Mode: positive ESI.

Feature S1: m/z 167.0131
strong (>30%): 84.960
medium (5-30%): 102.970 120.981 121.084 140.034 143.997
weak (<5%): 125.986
Likely calcium adduct ion: CaC5H7N2O2+. RT 1.4 min.

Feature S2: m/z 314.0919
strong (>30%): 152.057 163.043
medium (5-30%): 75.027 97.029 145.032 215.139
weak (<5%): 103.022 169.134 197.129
[M+H]+ of C11H15N5O4S, probably CSCC1OC(n2cnc3c(=O)[nH]c(N)nc32)C(O)C1O. Class: 5'-deoxyribonucleosides. RT 1.4 min.
Peak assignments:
  75.027: C3H7S+
  97.029: C5H5O2+
  145.032: C6H9O2S+ (C5H7N5O2 lost)
  152.057: C5H6N5O+ protonated guanine
  163.043: C6H11O3S+ (C5H5N5O lost)
Candidates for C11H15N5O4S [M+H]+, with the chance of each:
  CSCC1OC(n2cnc3c(=O)[nH]c(N)nc32)C(O)C1O: 74%
  not listed: 26%

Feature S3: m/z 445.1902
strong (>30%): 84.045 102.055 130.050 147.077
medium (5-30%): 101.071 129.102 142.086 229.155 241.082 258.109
Likely magnesium adduct ion: MgC16H36NO9Cl+. RT 1.8 min.

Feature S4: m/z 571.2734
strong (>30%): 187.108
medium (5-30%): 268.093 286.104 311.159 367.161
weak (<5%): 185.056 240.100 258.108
Likely formula C24H38N6O10 ([M+H]+, ion C24H39N6O10+). RT 1.4 min.
Peak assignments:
  187.108: C8H15N2O3+
  268.093: C11H14N3O5+
  286.104: C11H16N3O6+

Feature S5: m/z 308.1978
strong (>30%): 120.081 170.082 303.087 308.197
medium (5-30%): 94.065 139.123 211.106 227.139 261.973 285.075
Best ion formula, uncertain: C16H26N3O3+. This scan alone may not settle the call. RT 1.3 min.
Peak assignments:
  94.065: C6H8N+
  120.081: C8H10N+ (C8H16N2O3 lost)
  139.123: C8H15N2+ (C8H11NO3 lost)
  170.082: C8H12NO3+ (C8H14N2 lost)
  227.139: C11H19N2O3+ (C5H7N lost)
  308.197: C16H26N3O3+ precursor

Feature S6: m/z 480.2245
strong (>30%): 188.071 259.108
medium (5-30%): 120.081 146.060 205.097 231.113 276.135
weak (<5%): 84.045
Tentatively NC(=O)CCC(N)C(=O)NC(Cc1ccccc1)C(=O)NC(Cc1c[nH]c2ccccc12)C(=O)O or a related isomer (C25H29N5O5, [M+H]+). RT 1.4 min.
Peak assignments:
  120.081: C8H10N+
  146.060: C9H8NO+
  188.071: C11H10NO2+
  205.097: C11H13N2O2+
  231.113: C13H15N2O2+
  259.108: C14H15N2O3+
  276.135: C14H18N3O3+
Candidates, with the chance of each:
  NC(=O)CCC(N)C(=O)NC(Cc1ccccc1)C(=O)NC(Cc1c[nH]c2ccccc12)C(=O)O as [M+H]+: 41%
  O=C(CCC1NC(=O)C(Cc2ccccc2)NC1=O)NC(Cc1c[nH]c2ccccc12)C(=O)O as [M+NH4]+: 6%
  not listed: 53%

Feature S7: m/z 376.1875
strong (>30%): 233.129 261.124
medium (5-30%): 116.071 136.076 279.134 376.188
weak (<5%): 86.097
Likely Pro-Tyr-Pro, O=C(NC(Cc1ccc(O)cc1)C(=O)N1CCCC1C(=O)O)C1CCCN1 or a close isomer (C19H25N3O5, [M+H]+). RT 1.4 min.
Peak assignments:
  86.097: C5H12N+
  116.071: C5H10NO2+
  136.076: C8H10NO+
  233.129: C13H17N2O2+ (C6H9NO3 lost)
  261.124: C14H17N2O3+ (C5H9NO2 lost)
  279.134: C14H19N2O4+ (C5H7NO lost)
  376.188: C19H26N3O5+ precursor
Candidates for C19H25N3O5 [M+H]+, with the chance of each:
  Pro-Tyr-Pro, O=C(NC(Cc1ccc(O)cc1)C(=O)N1CCCC1C(=O)O)C1CCCN1: 73%
  not listed: 27%

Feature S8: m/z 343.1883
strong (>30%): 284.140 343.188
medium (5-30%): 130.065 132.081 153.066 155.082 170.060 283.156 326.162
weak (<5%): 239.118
Tentatively NC(N)=NCCCC1NC(=O)C(Cc2c[nH]c3ccccc23)NC1=O or a related isomer (C17H22N6O2, [M+H]+). Class: Indoles and derivatives. RT 1.3 min.
Peak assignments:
  130.065: C9H8N+
  132.081: C9H10N+
  153.066: C7H9N2O2+ (C10H14N4 lost)
  155.082: C7H11N2O2+ (C10H12N4 lost)
  170.060: C11H8NO+ (C6H15N5O lost)
  239.118: C15H15N2O+ (C2H8N4O lost)
  283.156: C16H19N4O+ (CH4N2O lost)
  284.140: C16H18N3O2+ (CH5N3 lost)
  326.162: C17H20N5O2+ (NH3 lost)
  343.188: C17H23N6O2+ precursor
Candidates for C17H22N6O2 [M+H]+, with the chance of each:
  NC(N)=NCCCC1NC(=O)C(Cc2c[nH]c3ccccc23)NC1=O: 55%
  not listed: 45%

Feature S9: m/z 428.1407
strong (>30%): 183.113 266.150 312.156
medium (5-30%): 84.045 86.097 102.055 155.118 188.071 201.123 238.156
Likely formula C14H26N3O10P ([M+H]+, ion C14H27N3O10P+). RT 1.3 min.
Peak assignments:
  84.045: C4H6NO+
  86.097: C5H12N+
  102.055: C4H8NO2+
  155.118: C8H15N2O+
  183.113: C9H15N2O2+
  188.071: C11H10NO2+
  201.123: C9H17N2O3+
  238.156: C12H20N3O2+ (C2H7O8P lost)
  266.150: C13H20N3O3+ (CH7O7P lost)
Candidates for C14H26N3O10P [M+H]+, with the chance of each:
  CCC(C)C(NC(=O)C(COP(=O)(O)O)NC(=O)C(N)CCC(=O)O)C(=O)O (in silico): 10%
  CC(C)CC(NC(=O)C(COP(=O)(O)O)NC(=O)C(N)CCC(=O)O)C(=O)O (in silico): 6%
  not listed: 84%

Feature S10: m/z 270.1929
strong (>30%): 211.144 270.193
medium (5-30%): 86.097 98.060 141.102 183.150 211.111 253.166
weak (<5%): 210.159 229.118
Tentatively cyclo(L-Leu-Arg), CC(C)CC1NC(=O)C(CCCNC(=N)N)NC1=O or a related isomer (C12H23N5O2, [M+H]+). Class: Carboxylic acids and derivatives. RT 1.3 min.
Peak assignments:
  86.097: C5H12N+ (C7H12N4O2 lost)
  98.060: C5H8NO+ (C7H16N4O lost)
  141.102: C7H13N2O+ (C5H11N3O lost)
  183.150: C10H19N2O+ (C2H5N3O lost)
  211.144: C11H19N2O2+ (CH5N3 lost)
  253.166: C12H21N4O2+ (NH3 lost)
  270.193: C12H24N5O2+ precursor
Candidates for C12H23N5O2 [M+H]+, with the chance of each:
  cyclo(L-Leu-Arg), CC(C)CC1NC(=O)C(CCCNC(=N)N)NC1=O: 36%
  CCC(C)C1NC(=O)C(CCCNC(=N)N)NC1=O (in silico): 8%
  not listed: 56%

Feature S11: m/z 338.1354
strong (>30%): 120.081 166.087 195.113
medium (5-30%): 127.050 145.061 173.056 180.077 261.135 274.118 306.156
Tentatively Asp-Gly-Phe, NC(CC(=O)O)C(=O)NCC(=O)NC(Cc1ccccc1)C(=O)O or a related isomer (C15H19N3O6, [M+H]+). RT 1.4 min.
Peak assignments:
  120.081: C8H10N+
  127.050: C5H7N2O2+
  145.061: C5H9N2O3+ (C10H11NO3 lost)
  166.087: C9H12NO2+ (C6H8N2O4 lost)
  173.056: C6H9N2O4+ (C9H11NO2 lost)
  180.077: C8H10N3O2+ (C7H10O4 lost)
  195.113: C10H15N2O2+ (C5H5NO4 lost)
  274.118: C14H16N3O3+ (CH2O2 + H2O lost)
Candidates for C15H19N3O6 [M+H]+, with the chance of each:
  Gly-Asp-Phe, NCC(=O)NC(CC(=O)O)C(=O)NC(Cc1ccccc1)C(=O)O: 12%
  Asp-Gly-Phe, NC(CC(=O)O)C(=O)NCC(=O)NC(Cc1ccccc1)C(=O)O: 4%
  not listed: 84%

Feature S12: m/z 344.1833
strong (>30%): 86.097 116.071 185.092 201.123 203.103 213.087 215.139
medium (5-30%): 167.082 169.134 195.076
Best ion formula, uncertain: C15H26N3O6+. RT 1.7 min.
Peak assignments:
  86.097: C5H12N+
  116.071: C5H10NO2+
  167.082: C8H11N2O2+ (C7H15NO4 lost)
  169.134: C9H17N2O+ (C6H9NO5 lost)
  185.092: C8H13N2O3+ (C7H13NO3 lost)
  195.076: C9H11N2O3+ (C6H15NO3 lost)
  201.123: C9H17N2O3+ (C6H9NO3 lost)
  203.103: C8H15N2O4+ (C7H11NO2 lost)
  213.087: C9H13N2O4+ (C6H13NO2 lost)
  215.139: C10H19N2O3+ (C5H7NO3 lost)
Candidates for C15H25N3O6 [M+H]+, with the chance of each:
  Asp-Ile-Pro, CCC(C)C(NC(=O)C(N)CC(=O)O)C(=O)N1CCCC1C(=O)O: 8%
  Asp-Leu-Pro, CC(C)CC(NC(=O)C(N)CC(=O)O)C(=O)N1CCCC1C(=O)O: 7%
  Leu-Asp-Pro, CC(C)CC(N)C(=O)NC(CC(=O)O)C(=O)N1CCCC1C(=O)O: 6%
  CCC(C)C(NC=O)C(=O)NC(CO)C(=O)N1CCCC1C(=O)O (in silico): 4%
  not listed: 75%

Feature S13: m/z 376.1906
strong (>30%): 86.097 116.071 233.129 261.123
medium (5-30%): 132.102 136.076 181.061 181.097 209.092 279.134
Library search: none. Candidate ion formulas, none certain: C16H30N3O5S+, score 0.48. Small ions: 136.076 C8H10NO+, 132.102 C6H14NO2+, 116.071 C5H10NO2+, 86.097 C5H12N+. Possible markers: 136.076 (tyrosine immonium), 86.097 (leucine or isoleucine immonium). RT 1.6 min.

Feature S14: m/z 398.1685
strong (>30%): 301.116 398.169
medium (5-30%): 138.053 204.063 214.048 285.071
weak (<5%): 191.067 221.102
Tentatively Pro-Tyr-Pro, O=C(NC(Cc1ccc(O)cc1)C(=O)N1CCCC1C(=O)O)C1CCCN1 or a related isomer (C19H25N3O5, [M+Na]+). RT 1.3 min.
Peak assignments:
  138.053: C5H9NNaO2+
  204.063: C9H11NNaO3+ (C10H14N2O2 lost)
  214.048: C10H9NNaO3+ (C9H16N2O2 lost)
  301.116: C14H18N2NaO4+ (C5H7NO lost)
  398.169: C19H25N3NaO5+ precursor
Candidates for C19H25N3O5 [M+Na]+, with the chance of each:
  Pro-Tyr-Pro, O=C(NC(Cc1ccc(O)cc1)C(=O)N1CCCC1C(=O)O)C1CCCN1: 66%
  not listed: 34%

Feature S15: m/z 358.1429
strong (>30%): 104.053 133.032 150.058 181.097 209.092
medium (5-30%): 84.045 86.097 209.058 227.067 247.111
Best ion formula, uncertain: C15H24N3O5S+. RT 1.7 min.
Peak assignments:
  84.045: C4H6NO+
  86.097: C5H12N+
  104.053: C4H10NS+
  133.032: C5H9O2S+
  150.058: C5H12NO2S+
  181.097: C9H13N2O2+ (C6H11NO3S lost)
  209.058: C12H7N3O+•
  209.092: C10H13N2O3+ (C5H11NO2S lost)
  227.067: C9H11N2O5+ (C6H13NS lost)
  247.111: C10H19N2O3S+ (C5H5NO2 lost)

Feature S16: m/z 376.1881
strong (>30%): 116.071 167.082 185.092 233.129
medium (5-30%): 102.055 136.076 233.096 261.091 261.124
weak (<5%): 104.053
Tentatively Pro-Tyr-Pro, O=C(NC(Cc1ccc(O)cc1)C(=O)N1CCCC1C(=O)O)C1CCCN1 or a related isomer (C19H25N3O5, [M+H]+). This scan alone may not settle the call. RT 1.7 min.
Peak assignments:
  102.055: C4H8NO2+
  116.071: C5H10NO2+
  136.076: C8H10NO+
  167.082: C8H11N2O2+
  185.092: C8H13N2O3+ (C11H13NO2 lost)
  233.096: C17H13O+ (C2H13N3O4 lost)
  233.129: C13H17N2O2+ (C6H9NO3 lost)
  261.091: C18H13O2+ (CH13N3O3 lost)
  261.124: C14H17N2O3+ (C5H9NO2 lost)
Candidates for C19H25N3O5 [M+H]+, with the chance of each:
  Pro-Tyr-Pro, O=C(NC(Cc1ccc(O)cc1)C(=O)N1CCCC1C(=O)O)C1CCCN1: 59%
  not listed: 41%

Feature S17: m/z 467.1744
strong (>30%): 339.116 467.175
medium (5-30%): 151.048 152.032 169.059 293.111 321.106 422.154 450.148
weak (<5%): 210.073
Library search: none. Candidate ion formulas, none certain: C18H28N4NaO9+, score 0.30. Neutral losses: NH3 to 450.148, CH3NO to 422.154. RT 1.7 min.

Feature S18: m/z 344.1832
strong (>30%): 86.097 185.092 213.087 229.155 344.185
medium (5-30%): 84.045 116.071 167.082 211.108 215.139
Tentatively Asp-Pro-Ile, CCC(C)C(NC(=O)C1CCCN1C(=O)C(N)CC(=O)O)C(=O)O or a related isomer (C15H25N3O6, [M+H]+). RT 1.6 min.
Peak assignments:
  84.045: C4H6NO+
  86.097: C5H12N+
  116.071: C5H10NO2+
  167.082: C8H11N2O2+ (C7H15NO4 lost)
  185.092: C8H13N2O3+ (C7H13NO3 lost)
  211.108: C10H15N2O3+ (C5H11NO3 lost)
  213.087: C9H13N2O4+ (C6H13NO2 lost)
  215.139: C10H19N2O3+ (C5H7NO3 lost)
  229.155: C11H21N2O3+ (C4H5NO3 lost)
  344.185: C15H26N3O6+ precursor
Candidates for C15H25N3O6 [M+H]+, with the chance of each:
  Asp-Pro-Ile, CCC(C)C(NC(=O)C1CCCN1C(=O)C(N)CC(=O)O)C(=O)O: 34%
  Asp-Pro-Leu, CC(C)CC(NC(=O)C1CCCN1C(=O)C(N)CC(=O)O)C(=O)O: 16%
  not listed: 50%

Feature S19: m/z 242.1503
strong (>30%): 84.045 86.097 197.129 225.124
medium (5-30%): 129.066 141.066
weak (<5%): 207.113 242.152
Tentatively CC(C)CC1NC(=O)C(CCC(N)=O)NC1=O or a related isomer (C11H19N3O3, [M+H]+). Class: Carboxylic acids and derivatives. RT 1.4 min.
Peak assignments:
  84.045: C4H6NO+ (C7H14N2O2 lost)
  86.097: C5H12N+ (C6H8N2O3 lost)
  129.066: C5H9N2O2+ (C6H11NO lost)
  141.066: C6H9N2O2+ (C5H11NO lost)
  197.129: C10H17N2O2+ (CH3NO lost)
  225.124: C11H17N2O3+ (NH3 lost)
  242.152: C11H20N3O3+ precursor
Candidates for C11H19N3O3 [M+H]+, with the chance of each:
  CC(C)CC1NC(=O)C(CCC(N)=O)NC1=O: 64%
  3-(5-butan-2-yl-3,6-dioxopiperazin-2-yl)propanamide, CCC(C)C1NC(=O)C(CCC(N)=O)NC1=O (in silico): 3%
  not listed: 33%

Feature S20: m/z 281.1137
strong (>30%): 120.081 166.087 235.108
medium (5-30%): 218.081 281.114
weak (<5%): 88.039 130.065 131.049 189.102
Tentatively beta-aspartyl-phenylalanine, NC(CC(=O)NC(Cc1ccccc1)C(=O)O)C(=O)O (C13H16N2O5, [M+H]+). RT 1.4 min.
Peak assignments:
  88.039: C3H6NO2+ (C10H11NO3 lost)
  120.081: C8H10N+ (C5H7NO5 lost)
  166.087: C9H12NO2+ (C4H5NO3 lost)
  189.102: C11H13N2O+ (C2H4O4 lost)
  218.081: C12H12NO3+ (CH5NO2 lost)
  235.108: C12H15N2O3+ (CH2O2 lost)
  281.114: C13H17N2O5+ precursor
Candidates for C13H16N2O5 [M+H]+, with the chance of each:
  beta-aspartyl-phenylalanine, NC(CC(=O)NC(Cc1ccccc1)C(=O)O)C(=O)O: 60%
  Asp-Phe, NC(CC(=O)O)C(=O)NC(Cc1ccccc1)C(=O)O: 5%
  not listed: 35%

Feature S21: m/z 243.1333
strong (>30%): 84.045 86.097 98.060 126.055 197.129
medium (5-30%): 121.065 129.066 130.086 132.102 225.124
Likely formula C11H18N2O4 ([M+H]+, ion C11H19N2O4+). Class: Carboxylic acids and derivatives. RT 1.5 min.
Peak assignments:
  84.045: C4H6NO+ (C7H13NO3 lost)
  86.097: C5H12N+ (C6H7NO4 lost)
  98.060: C5H8NO+ (C6H11NO3 lost)
  121.065: C8H9O+ (C3H10N2O3 lost)
  126.055: C6H8NO2+ (C5H11NO2 lost)
  129.066: C5H9N2O2+ (C6H10O2 lost)
  130.086: C6H12NO2+ (C5H7NO2 lost)
  132.102: C6H14NO2+ (C5H5NO2 lost)
  197.129: C10H17N2O2+ (CH2O2 lost)
  225.124: C11H17N2O3+ (H2O lost)
Candidates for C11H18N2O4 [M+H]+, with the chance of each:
  3-(5-butan-2-yl-3,6-dioxopiperazin-2-yl)propanoic acid, CCC(C)C1NC(=O)C(CCC(=O)O)NC1=O: 7%
  PyroglutamylIsoleucine, CCC(C)C(NC(=O)C1CCC(=O)N1)C(=O)O: 6%
  Pyroglutamylleucine, CC(C)CC(NC(=O)C1CCC(=O)N1)C(=O)O: 5%
  not listed: 82%

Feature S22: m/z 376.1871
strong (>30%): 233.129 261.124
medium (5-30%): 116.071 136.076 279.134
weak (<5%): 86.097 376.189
Likely Pro-Tyr-Pro, O=C(NC(Cc1ccc(O)cc1)C(=O)N1CCCC1C(=O)O)C1CCCN1 or a close isomer (C19H25N3O5, [M+H]+). RT 1.5 min.
Peak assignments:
  116.071: C5H10NO2+
  136.076: C8H10NO+
  233.129: C13H17N2O2+ (C6H9NO3 lost)
  261.124: C14H17N2O3+ (C5H9NO2 lost)
  279.134: C14H19N2O4+ (C5H7NO lost)
  376.189: C19H26N3O5+ precursor
Candidates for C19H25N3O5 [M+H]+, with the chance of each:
  Pro-Tyr-Pro, O=C(NC(Cc1ccc(O)cc1)C(=O)N1CCCC1C(=O)O)C1CCCN1: 73%
  not listed: 27%

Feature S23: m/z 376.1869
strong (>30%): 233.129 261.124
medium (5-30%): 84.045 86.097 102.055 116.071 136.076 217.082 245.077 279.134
Likely Pro-Tyr-Pro, O=C(NC(Cc1ccc(O)cc1)C(=O)N1CCCC1C(=O)O)C1CCCN1 or a close isomer (C19H25N3O5, [M+H]+). RT 1.3 min.
Peak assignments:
  84.045: C4H6NO+
  86.097: C5H12N+
  102.055: C4H8NO2+
  116.071: C5H10NO2+
  136.076: C8H10NO+
  217.082: C8H13N2O5+ (C11H13N lost)
  233.129: C13H17N2O2+ (C6H9NO3 lost)
  261.124: C14H17N2O3+ (C5H9NO2 lost)
  279.134: C14H19N2O4+ (C5H7NO lost)
Candidates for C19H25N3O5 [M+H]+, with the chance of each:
  Pro-Tyr-Pro, O=C(NC(Cc1ccc(O)cc1)C(=O)N1CCCC1C(=O)O)C1CCCN1: 71%
  not listed: 29%

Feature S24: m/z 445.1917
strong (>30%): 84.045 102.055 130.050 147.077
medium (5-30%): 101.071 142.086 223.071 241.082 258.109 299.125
Likely magnesium adduct ion: MgC16H36NO9Cl+. RT 1.6 min.

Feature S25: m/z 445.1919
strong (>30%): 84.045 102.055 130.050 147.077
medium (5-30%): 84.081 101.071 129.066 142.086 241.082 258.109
Likely magnesium adduct ion: MgC16H36NO9Cl+. RT 1.5 min.

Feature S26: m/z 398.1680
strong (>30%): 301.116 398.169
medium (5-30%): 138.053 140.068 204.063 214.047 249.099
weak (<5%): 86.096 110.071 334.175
Tentatively Pro-Tyr-Pro, O=C(NC(Cc1ccc(O)cc1)C(=O)N1CCCC1C(=O)O)C1CCCN1 or a related isomer (C19H25N3O5, [M+Na]+). RT 1.5 min.
Peak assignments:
  86.096: C5H12N+
  110.071: C5H8N3+
  138.053: C5H9NNaO2+
  140.068: C5H11NNaO2+
  204.063: C9H11NNaO3+ (C10H14N2O2 lost)
  214.047: C10H9NNaO3+ (C9H16N2O2 lost)
  301.116: C14H18N2NaO4+ (C5H7NO lost)
  398.169: C19H25N3NaO5+ precursor
Candidates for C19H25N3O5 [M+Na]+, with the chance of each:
  Pro-Tyr-Pro, O=C(NC(Cc1ccc(O)cc1)C(=O)N1CCCC1C(=O)O)C1CCCN1: 64%
  not listed: 36%

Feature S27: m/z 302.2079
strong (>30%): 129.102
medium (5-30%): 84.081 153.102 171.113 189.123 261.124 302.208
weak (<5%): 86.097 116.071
Likely formula C14H27N3O4 ([M+H]+, ion C14H28N3O4+). Class: Carboxylic acids and derivatives. RT 1.4 min.
Peak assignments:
  84.081: C5H10N+
  86.097: C5H12N+
  129.102: C6H13N2O+ (C8H15NO3 lost)
  153.102: C8H13N2O+ (C6H15NO3 lost)
  171.113: C8H15N2O2+ (C6H13NO2 lost)
  189.123: C8H17N2O3+ (C6H11NO lost)
  302.208: C14H28N3O4+ precursor
Candidates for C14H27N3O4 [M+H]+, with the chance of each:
  CC(=O)NC(CCCCN)C(=O)NC(CC(C)C)C(=O)O (in silico): 8%
  CCC(C)C(NC(=O)C(CCCCN)NC(C)=O)C(=O)O (in silico): 3%
  not listed: 89%

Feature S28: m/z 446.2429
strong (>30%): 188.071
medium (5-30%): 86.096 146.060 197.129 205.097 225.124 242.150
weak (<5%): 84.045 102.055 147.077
Likely formula C22H31N5O5 ([M+H]+, ion C22H32N5O5+). RT 1.3 min.
Peak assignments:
  86.096: C5H12N+
  102.055: C4H8NO2+
  146.060: C9H8NO+
  188.071: C11H10NO2+
  197.129: C10H17N2O2+
  205.097: C11H13N2O2+
  225.124: C11H17N2O3+
  242.150: C11H20N3O3+
Candidates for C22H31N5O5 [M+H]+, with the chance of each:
  CC(C)CC(NC(=O)C(N)CCC(N)=O)C(=O)NC(Cc1c[nH]c2ccccc12)C(=O)O: 25%
  CCC(C)C(NC(=O)C(N)CCC(N)=O)C(=O)NC(Cc1c[nH]c2ccccc12)C(=O)O: 6%
  CC(C)CC(N)C(=O)NC(CCC(N)=O)C(=O)NC(Cc1c[nH]c2ccccc12)C(=O)O: 5%
  not listed: 64%

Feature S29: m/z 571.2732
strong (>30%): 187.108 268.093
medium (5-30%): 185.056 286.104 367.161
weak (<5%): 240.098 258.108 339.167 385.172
Likely formula C24H38N6O10 ([M+H]+, ion C24H39N6O10+). RT 1.5 min.
Peak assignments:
  185.056: C7H9N2O4+
  187.108: C8H15N2O3+
  240.098: C10H14N3O4+
  268.093: C11H14N3O5+
  286.104: C11H16N3O6+

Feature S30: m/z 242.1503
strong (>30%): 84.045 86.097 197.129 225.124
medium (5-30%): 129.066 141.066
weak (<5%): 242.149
Tentatively CC(C)CC1NC(=O)C(CCC(N)=O)NC1=O or a related isomer (C11H19N3O3, [M+H]+). Class: Carboxylic acids and derivatives. RT 1.3 min.
Peak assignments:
  84.045: C4H6NO+ (C7H14N2O2 lost)
  86.097: C5H12N+ (C6H8N2O3 lost)
  129.066: C5H9N2O2+ (C6H11NO lost)
  141.066: C6H9N2O2+ (C5H11NO lost)
  197.129: C10H17N2O2+ (CH3NO lost)
  225.124: C11H17N2O3+ (NH3 lost)
  242.149: C11H20N3O3+ precursor
Candidates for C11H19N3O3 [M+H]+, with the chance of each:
  CC(C)CC1NC(=O)C(CCC(N)=O)NC1=O: 64%
  3-(5-butan-2-yl-3,6-dioxopiperazin-2-yl)propanamide, CCC(C)C1NC(=O)C(CCC(N)=O)NC1=O (in silico): 3%
  not listed: 33%

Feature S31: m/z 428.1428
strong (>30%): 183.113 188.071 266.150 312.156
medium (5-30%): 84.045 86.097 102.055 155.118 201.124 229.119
Likely formula C14H26N3O10P ([M+H]+, ion C14H27N3O10P+). RT 1.3 min.
Peak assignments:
  84.045: C4H6NO+
  86.097: C5H12N+
  102.055: C4H8NO2+
  155.118: C8H15N2O+
  183.113: C9H15N2O2+
  188.071: C11H10NO2+
  201.124: C9H17N2O3+
  266.150: C13H20N3O3+ (CH7O7P lost)
Candidates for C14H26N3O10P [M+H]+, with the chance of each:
  CCC(C)C(NC(=O)C(COP(=O)(O)O)NC(=O)C(N)CCC(=O)O)C(=O)O (in silico): 10%
  CC(C)CC(NC(=O)C(COP(=O)(O)O)NC(=O)C(N)CCC(=O)O)C(=O)O (in silico): 6%
  not listed: 84%

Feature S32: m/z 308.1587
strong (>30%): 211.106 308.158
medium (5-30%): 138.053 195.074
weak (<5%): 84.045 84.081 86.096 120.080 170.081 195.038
Likely formula C13H23N3O4 ([M+Na]+, ion C13H23N3NaO4+). RT 1.6 min.
Peak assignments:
  84.045: C4H6NO+
  84.081: C5H10N+
  86.096: C5H12N+
  120.080: C8H10N+ (C5H13N2NaO4 lost)
  138.053: C5H9NNaO2+ (C8H14N2O2 lost)
  195.038: C6H8N2NaO4+ (C7H15N lost)
  195.074: C7H12N2NaO3+ (C6H11NO lost)
  211.106: C8H16N2NaO3+ (C5H7NO lost)
  308.158: C13H23N3NaO4+ precursor
Candidates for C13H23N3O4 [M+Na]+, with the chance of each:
  Val-Ala-Pro, CC(NC(=O)C(N)C(C)C)C(=O)N1CCCC1C(=O)O: 45%
  Ala-Val-Pro, CC(N)C(=O)NC(C(=O)N1CCCC1C(=O)O)C(C)C: 9%
  not listed: 46%

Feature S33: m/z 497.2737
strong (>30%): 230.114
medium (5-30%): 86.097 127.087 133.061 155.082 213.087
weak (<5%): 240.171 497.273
Tentatively CCC(C)C(NC(=O)C1CCCN1C(=O)CN)C(=O)N1CCCC1C(=O)NC(CC(N)=O)C(=O)O or a related isomer (C22H36N6O7, [M+H]+). Class: Polypeptides. RT 1.6 min.
Peak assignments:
  86.097: C5H12N+
  127.087: C6H11N2O+
  133.061: C4H9N2O3+
  155.082: C7H11N2O2+
  213.087: C9H13N2O4+
  230.114: C9H16N3O4+
  497.273: C22H37N6O7+ precursor
Candidates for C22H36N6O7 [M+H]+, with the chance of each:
  CCC(C)C(NC(=O)C1CCCN1C(=O)CN)C(=O)N1CCCC1C(=O)NC(CC(N)=O)C(=O)O: 30%
  CC(C)CC(NC(=O)C1CCCN1C(=O)CN)C(=O)N1CCCC1C(=O)NC(CC(N)=O)C(=O)O (in silico): 10%
  not listed: 60%

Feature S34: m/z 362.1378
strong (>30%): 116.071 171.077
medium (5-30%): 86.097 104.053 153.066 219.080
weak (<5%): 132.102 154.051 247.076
Tentatively Asp-Met-Pro, CSCCC(NC(=O)C(N)CC(=O)O)C(=O)N1CCCC1C(=O)O or a related isomer (C14H23N3O6S, [M+H]+). Class: Carboxylic acids and derivatives. RT 1.4 min.
Peak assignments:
  86.097: C5H12N+
  104.053: C4H10NS+
  116.071: C5H10NO2+
  153.066: C7H9N2O2+
  171.077: C7H11N2O3+ (C7H13NO3S lost)
  219.080: C8H15N2O3S+ (C6H9NO3 lost)
Candidates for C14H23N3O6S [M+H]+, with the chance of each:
  Asp-Met-Pro, CSCCC(NC(=O)C(N)CC(=O)O)C(=O)N1CCCC1C(=O)O: 41%
  Met-Asp-Pro, CSCCC(N)C(=O)NC(CC(=O)O)C(=O)N1CCCC1C(=O)O: 4%
  not listed: 55%

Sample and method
Species: Bacillus subtilis
Acquired on: Q Exactive
Data set: Bacillus-Fungus interaction IV
